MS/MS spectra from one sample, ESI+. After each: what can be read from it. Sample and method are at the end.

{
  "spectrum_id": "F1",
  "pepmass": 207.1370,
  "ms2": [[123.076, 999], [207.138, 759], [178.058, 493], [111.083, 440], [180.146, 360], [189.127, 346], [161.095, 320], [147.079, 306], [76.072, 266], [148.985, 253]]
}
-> Composition C13H19O2+; not identified further. This scan alone may not settle the call. It comes off at 2.4 min.

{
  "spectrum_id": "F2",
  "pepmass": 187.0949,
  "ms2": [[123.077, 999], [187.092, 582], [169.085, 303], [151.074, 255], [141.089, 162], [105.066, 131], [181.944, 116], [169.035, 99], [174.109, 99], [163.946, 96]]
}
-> Precursor loses 2 H2O to 151.074, CH2O2 to 141.089, CH2O2 + H2O to 123.077. It comes off at 2.4 min.

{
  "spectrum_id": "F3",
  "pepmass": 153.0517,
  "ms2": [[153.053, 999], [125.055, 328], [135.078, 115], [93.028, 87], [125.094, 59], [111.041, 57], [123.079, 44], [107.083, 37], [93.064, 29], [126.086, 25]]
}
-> Best ion formula, uncertain: C6H10NaO3+. This scan alone may not settle the call. It comes off at 2.4 min.

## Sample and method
Species: Homo sapiens
Mass spectrometer: maXis
Run details: material: skin; clinical group: healthy
Dataset: DrugMetabolism
MassIVE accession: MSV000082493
